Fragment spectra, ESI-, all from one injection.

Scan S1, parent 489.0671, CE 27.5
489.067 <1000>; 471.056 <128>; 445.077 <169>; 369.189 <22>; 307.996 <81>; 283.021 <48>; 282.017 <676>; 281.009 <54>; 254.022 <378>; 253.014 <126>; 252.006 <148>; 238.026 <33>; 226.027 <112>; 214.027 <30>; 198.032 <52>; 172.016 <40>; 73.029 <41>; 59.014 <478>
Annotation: Ion formula probably C22H17O13-. Estimated probability 0.72.
Assigned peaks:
- 489.067: C22H17O13- (precursor)
- 73.029: C3H5O2-
- 59.014: C2H3O2-

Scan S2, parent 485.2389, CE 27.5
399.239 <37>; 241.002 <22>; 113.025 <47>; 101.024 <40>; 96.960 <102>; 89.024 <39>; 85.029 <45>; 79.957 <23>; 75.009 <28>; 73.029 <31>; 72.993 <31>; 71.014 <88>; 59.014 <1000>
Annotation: Ion formula probably C24H37O10-. Estimated probability 0.57.
Assigned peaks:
- 113.025: C5H5O3-
- 101.024: C4H5O3-
- 85.029: C4H5O2-
- 71.014: C3H3O2-
- 59.014: C2H3O2-

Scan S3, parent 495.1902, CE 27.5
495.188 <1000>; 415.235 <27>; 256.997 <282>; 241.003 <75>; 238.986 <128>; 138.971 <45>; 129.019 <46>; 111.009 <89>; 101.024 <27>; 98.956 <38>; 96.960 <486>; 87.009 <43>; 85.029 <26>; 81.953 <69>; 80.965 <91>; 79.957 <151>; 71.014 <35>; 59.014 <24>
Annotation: By mass alone: 111.009 C5H3O3-, 101.024 C4H5O3-, 87.009 C3H3O3-, 85.029 C4H5O2-, 71.014 C3H3O2-. No formula scored well. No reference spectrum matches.

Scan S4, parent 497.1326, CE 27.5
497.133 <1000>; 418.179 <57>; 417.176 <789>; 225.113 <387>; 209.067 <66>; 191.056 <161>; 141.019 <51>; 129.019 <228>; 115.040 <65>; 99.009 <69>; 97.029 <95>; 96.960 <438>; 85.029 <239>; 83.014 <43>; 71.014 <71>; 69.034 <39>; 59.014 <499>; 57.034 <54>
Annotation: Precursor loses SO3 to 417.176. By mass alone: 141.019 C6H5O4-, 115.040 C5H7O3-, 99.009 C4H3O3-, 97.029 C5H5O2-, 85.029 C4H5O2-, 83.014 C4H3O2-, 71.014 C3H3O2-, 59.014 C2H3O2-, 57.034 C3H5O-. Candidate ion formulas, none certain: C24H25N4O4S2-, score 0.27. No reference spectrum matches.

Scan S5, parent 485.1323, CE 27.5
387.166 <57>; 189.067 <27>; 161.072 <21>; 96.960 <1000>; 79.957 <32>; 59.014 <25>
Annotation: Candidate ion formulas, none certain: C23H25N4O4S2-, score 0.24. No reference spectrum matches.

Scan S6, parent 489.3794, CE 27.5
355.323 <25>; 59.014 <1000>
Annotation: Ion formula probably C27H53O7-. Estimated probability 0.78.
Assigned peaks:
- 59.014: C2H3O2-

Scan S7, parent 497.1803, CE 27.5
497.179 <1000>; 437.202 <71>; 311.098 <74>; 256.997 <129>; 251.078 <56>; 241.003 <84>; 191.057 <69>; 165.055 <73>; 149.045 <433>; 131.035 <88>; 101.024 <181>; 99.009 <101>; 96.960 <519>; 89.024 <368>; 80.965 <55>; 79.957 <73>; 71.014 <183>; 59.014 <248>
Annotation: By mass alone: 101.024 C4H5O3-, 99.009 C4H3O3-, 89.024 C3H5O3-, 71.014 C3H3O2-, 59.014 C2H3O2-. Commonly read as 89.024 (lactate), though other structures fit. No formula scored well. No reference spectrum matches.

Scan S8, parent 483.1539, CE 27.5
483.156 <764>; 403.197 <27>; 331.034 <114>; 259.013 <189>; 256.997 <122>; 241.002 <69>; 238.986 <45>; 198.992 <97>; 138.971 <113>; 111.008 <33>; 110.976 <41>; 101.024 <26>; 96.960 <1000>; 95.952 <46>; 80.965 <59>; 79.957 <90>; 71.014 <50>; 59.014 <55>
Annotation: C19H31O12S-; most likely C19H32O12S as [M-H]-. No structure assigned. Estimated probability 0.78.
Assigned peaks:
- 483.156: C19H31O12S- (precursor)
- 259.013: C6H11O9S-
- 256.997: C6H9O9S-
- 241.002: C6H9O8S-
- 238.986: C6H7O8S-
- 198.992: C4H7O7S-
- 138.971: C2H3O5S-
- 110.976: CH3O4S-
- 96.960: HO4S-
- 80.965: HO3S-
- 71.014: C3H3O2-
- 59.014: C2H3O2-

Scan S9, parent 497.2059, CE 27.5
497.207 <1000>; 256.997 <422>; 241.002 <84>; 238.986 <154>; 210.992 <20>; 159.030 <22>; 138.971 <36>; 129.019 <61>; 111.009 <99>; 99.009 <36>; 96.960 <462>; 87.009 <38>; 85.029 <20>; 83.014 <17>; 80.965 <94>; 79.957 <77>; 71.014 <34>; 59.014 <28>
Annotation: By mass alone: 111.009 C5H3O3-, 99.009 C4H3O3-, 87.009 C3H3O3-, 71.014 C3H3O2-, 59.014 C2H3O2-. Candidate ion formulas, none certain: C21H37O11S-, score 0.12. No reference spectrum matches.

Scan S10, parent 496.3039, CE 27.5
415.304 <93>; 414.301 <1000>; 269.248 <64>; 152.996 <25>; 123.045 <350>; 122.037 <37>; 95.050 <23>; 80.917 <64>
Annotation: Candidate ion formulas, none certain: C23H47NO8P-, score 0.61. If C23H47NO8P-: fragments: 414.301 C19H45NO6P-, 269.248 C17H33O2-, 123.045 C7H7O2-. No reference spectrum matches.

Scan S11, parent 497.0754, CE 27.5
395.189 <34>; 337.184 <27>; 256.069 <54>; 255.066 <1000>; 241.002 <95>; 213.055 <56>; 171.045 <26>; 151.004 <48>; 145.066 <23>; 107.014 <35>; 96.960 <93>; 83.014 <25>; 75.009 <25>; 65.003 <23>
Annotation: C21H21O12S-; most likely C21H22O12S as [M-H]-. No structure assigned. Estimated probability 0.71.
Ranked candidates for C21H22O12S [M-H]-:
- O=C1CC(c2ccccc2)Oc2cc(OC3OC(CO)C(O)C(OS(=O)(=O)O)C3O)cc(O)c21 (in silico) 0.11
- other 0.89
Assigned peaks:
- 255.066: C15H11O4-
- 241.002: C6H9O8S-
- 213.055: C13H9O3-
- 96.960: HO4S-

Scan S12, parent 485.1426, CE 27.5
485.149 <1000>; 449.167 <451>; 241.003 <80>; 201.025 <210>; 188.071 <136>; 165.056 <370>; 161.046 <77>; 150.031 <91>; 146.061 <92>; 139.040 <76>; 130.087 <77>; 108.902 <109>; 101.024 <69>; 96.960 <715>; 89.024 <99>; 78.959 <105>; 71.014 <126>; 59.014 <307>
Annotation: Precursor loses HCl to 449.167. By mass alone: 161.046 C6H9O5-, 150.031 C6H4N3O2-, 130.087 C6H12NO2-, 101.024 C4H5O3-, 89.024 C3H5O3-, 71.014 C3H3O2-, 59.014 C2H3O2-. No formula scored well. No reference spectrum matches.

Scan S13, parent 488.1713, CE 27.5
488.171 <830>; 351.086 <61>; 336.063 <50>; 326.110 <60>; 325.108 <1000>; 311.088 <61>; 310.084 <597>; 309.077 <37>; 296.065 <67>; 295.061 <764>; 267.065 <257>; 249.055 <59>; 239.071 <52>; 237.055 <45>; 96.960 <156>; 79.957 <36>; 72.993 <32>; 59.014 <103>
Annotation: C28H26NO7-; most likely C28H27NO7 as [M-H]-. No structure assigned.

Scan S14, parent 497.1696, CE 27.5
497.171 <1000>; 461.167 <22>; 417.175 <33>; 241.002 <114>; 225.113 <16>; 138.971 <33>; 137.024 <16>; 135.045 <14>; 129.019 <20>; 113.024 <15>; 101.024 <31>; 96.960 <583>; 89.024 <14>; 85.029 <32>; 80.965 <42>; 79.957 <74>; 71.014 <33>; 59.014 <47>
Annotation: C20H33O12S-; most likely C20H34O12S as [M-H]-. No structure assigned. Estimated probability 0.79.
Assigned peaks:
- 497.171: C20H33O12S- (precursor)
- 241.002: C6H9O8S-
- 138.971: C2H3O5S-
- 101.024: C4H5O3-
- 96.960: HO4S-
- 85.029: C4H5O2-
- 80.965: HO3S-
- 71.014: C3H3O2-
- 59.014: C2H3O2-

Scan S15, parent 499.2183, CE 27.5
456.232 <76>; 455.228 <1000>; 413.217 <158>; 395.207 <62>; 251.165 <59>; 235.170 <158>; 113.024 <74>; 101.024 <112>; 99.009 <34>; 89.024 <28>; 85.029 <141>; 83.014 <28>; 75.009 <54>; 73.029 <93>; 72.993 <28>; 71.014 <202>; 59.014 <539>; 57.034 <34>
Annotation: C24H35O11-; most likely C24H36O11 as [M-H]-. No structure assigned.

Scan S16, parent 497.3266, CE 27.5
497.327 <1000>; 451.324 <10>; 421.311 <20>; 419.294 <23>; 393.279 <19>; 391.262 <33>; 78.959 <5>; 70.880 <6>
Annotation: Ion formula probably C31H45O5-.

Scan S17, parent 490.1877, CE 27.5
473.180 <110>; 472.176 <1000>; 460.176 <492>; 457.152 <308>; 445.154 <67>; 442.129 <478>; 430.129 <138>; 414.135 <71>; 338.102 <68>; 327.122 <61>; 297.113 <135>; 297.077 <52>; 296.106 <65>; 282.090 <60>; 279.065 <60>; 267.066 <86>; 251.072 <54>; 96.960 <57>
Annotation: Composition C28H28NO7-; not identified further.

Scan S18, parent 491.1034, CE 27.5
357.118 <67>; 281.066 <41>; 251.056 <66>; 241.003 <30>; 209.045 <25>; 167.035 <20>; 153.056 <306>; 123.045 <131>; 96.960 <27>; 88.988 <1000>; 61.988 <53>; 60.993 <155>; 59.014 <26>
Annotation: By mass alone: 153.056 C8H9O3-, 123.045 C7H7O2-. Candidate ion formulas, none certain: C24H19N4O6S-, score 0.25. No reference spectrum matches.

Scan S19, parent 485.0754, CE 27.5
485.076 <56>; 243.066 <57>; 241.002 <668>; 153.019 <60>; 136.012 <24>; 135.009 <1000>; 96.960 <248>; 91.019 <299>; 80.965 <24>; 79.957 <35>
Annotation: C20H21O12S-; most likely C20H22O12S as [M-H]-. No structure assigned. Estimated probability 0.89.
Assigned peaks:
- 485.076: C20H21O12S- (precursor)
- 243.066: C14H11O4-
- 241.002: C6H9O8S-
- 153.019: C7H5O4-
- 96.960: HO4S-

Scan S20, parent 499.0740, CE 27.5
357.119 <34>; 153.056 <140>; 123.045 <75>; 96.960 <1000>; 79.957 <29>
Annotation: Candidate ion formulas, none certain: C21H23O10S2-, score 0.67; C24H20ClN2O6S-, score 0.16. If right, neutral C21H24O10S2, [M-H]-. If C21H23O10S2-: fragments: 153.056 C8H9O3-, 123.045 C7H7O2-, 96.960 HO4S-. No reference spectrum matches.

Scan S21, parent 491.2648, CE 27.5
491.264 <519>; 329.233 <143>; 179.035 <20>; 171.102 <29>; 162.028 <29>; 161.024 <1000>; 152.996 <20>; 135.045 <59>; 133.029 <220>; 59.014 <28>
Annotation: Ion formula probably C27H39O8-. Estimated probability 0.80.
Assigned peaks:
- 491.264: C27H39O8- (precursor)
- 161.024: C9H5O3-
- 135.045: C8H7O2-
- 133.029: C8H5O2-

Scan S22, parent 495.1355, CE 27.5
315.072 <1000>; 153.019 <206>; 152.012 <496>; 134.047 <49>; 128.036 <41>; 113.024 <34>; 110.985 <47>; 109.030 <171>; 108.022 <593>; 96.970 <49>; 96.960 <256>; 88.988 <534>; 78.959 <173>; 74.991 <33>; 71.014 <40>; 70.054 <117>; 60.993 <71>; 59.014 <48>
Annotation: Precursor loses C6H12O6 to 315.072. By mass alone: 109.030 C6H5O2-. No formula scored well. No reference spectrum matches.

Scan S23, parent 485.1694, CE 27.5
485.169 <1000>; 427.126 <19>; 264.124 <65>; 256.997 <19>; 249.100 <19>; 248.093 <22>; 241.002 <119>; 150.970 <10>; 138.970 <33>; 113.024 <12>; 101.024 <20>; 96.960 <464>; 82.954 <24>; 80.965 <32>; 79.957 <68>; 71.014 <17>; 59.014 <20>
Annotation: C19H33O12S-; most likely C19H34O12S as [M-H]-. No structure assigned. Estimated probability 0.87.
Assigned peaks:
- 485.169: C19H33O12S- (precursor)
- 256.997: C6H9O9S-
- 241.002: C6H9O8S-
- 138.970: C2H3O5S-
- 101.024: C4H5O3-
- 96.960: HO4S-
- 80.965: HO3S-
- 59.014: C2H3O2-

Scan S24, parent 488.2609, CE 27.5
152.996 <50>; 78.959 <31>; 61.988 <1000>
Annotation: Candidate ion formulas, none certain: C24H43NO5PS-, score 0.49. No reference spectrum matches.

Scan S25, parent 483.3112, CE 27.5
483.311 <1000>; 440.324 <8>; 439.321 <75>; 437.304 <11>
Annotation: Composition C30H43O5-; not identified further.

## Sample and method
Study organism: Bassia scoparia
Acquired on: Q Exactive
Title: Reference metabolome of Bassia scoparia, several tissues, redundant spectra removed
